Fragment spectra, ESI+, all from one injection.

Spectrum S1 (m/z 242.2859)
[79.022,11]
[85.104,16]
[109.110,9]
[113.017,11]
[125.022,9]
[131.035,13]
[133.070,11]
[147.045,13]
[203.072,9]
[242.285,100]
Tentative composition C16H36N+. This scan alone may not settle the call. It comes off at 8.4 min.

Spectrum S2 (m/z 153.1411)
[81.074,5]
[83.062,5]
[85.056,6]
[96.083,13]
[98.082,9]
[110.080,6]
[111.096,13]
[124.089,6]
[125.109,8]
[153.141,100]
Losses from the precursor: C2H4 to 125.109. Low-mass fragments fit 83.062 C4H7N2+. No confident formula. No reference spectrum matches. It comes off at 8.5 min.

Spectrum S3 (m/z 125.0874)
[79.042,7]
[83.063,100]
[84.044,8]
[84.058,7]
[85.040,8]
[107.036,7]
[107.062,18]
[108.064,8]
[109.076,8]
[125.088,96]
No confident formula. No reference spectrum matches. It comes off at 8.5 min.

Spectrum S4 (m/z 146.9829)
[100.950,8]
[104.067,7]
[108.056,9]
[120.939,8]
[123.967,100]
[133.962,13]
Reads as inorganic or metal-containing ion. This scan alone may not settle the call. It comes off at 8.6 min.

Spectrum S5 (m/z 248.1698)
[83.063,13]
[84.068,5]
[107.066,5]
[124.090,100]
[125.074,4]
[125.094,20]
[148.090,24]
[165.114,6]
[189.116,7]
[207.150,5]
The ion is C12H19N6+. What was isolated is the M+1 isotope of that ion. It comes off at 8.7 min.

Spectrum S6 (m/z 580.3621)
[86.099,45]
[98.988,4]
[104.107,5] C5H14NO+
[125.002,36]
[184.075,100]
[185.080,6]
[580.363,12] C28H55NO9P+ precursor
C28H55NO9P+; most likely C28H54NO9P as [M+H]+. No structure assigned. Class: Glycerophospholipids. It comes off at 8.8 min.

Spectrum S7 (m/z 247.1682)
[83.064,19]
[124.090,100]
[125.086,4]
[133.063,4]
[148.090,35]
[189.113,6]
The ion is C12H19N6+. This scan alone may not settle the call. Much of the strong signal is not assigned to this ion. It comes off at 8.8 min.

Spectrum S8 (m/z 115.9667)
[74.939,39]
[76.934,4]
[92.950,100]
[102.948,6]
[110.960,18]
Reads as inorganic or metal-containing ion. It comes off at 8.9 min.

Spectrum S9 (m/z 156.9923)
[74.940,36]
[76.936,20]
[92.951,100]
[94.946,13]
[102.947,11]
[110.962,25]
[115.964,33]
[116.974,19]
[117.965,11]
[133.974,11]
Reads as inorganic or metal-containing ion. It comes off at 8.9 min.

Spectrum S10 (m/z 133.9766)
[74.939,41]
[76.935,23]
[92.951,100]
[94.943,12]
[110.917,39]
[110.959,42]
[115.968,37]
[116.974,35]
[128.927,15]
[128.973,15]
Reads as inorganic or metal-containing ion. It comes off at 8.9 min.

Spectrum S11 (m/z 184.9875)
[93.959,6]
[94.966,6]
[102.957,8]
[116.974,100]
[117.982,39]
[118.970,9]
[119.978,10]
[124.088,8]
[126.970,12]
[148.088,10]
Reads as inorganic or metal-containing ion. It comes off at 8.9 min.

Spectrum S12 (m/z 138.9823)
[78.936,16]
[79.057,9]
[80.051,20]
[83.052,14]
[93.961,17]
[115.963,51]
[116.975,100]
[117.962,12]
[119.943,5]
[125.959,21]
Reads as inorganic or metal-containing ion. It comes off at 8.9 min.

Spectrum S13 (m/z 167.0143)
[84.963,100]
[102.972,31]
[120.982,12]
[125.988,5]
Reads as inorganic or metal-containing ion. It comes off at 9.2 min.

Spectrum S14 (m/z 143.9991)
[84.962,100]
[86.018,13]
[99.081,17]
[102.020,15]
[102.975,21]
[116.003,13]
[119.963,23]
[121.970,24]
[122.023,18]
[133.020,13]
Reads as inorganic or metal-containing ion. This scan alone may not settle the call. It comes off at 9.4 min.

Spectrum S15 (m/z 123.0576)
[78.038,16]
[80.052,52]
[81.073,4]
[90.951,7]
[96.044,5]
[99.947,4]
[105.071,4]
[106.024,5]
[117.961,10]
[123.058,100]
Losses from the precursor: HNCO to 80.052. No confident formula. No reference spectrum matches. It comes off at 9.5 min.

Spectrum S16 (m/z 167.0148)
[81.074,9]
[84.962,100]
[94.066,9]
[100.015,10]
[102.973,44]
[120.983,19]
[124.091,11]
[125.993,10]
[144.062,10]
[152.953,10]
Reads as inorganic or metal-containing ion. It comes off at 9.7 min.

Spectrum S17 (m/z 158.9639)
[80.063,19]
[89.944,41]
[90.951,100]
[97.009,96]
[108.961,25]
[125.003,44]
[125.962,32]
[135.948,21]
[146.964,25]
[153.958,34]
Reads as inorganic or metal-containing ion. It comes off at 9.7 min.

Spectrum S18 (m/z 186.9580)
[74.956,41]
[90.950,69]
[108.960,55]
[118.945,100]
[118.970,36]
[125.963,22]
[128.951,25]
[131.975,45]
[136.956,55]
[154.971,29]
Reads as inorganic or metal-containing ion. It comes off at 9.9 min.

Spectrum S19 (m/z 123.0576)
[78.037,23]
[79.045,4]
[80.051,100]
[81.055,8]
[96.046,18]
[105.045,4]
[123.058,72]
Losses from the precursor: HCN to 96.046, HNCO to 80.051, CH3NO to 78.037. Low-mass fragments fit 96.046 C5H6NO+. No confident formula. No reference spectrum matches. It comes off at 10.1 min.

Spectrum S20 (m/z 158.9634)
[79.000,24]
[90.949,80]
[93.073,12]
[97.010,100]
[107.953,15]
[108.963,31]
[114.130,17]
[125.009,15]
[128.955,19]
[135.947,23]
Reads as inorganic or metal-containing ion. This scan alone may not settle the call. It comes off at 10.2 min.

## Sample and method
Sample origin: Mus musculus
Instrument: maXis
Sample: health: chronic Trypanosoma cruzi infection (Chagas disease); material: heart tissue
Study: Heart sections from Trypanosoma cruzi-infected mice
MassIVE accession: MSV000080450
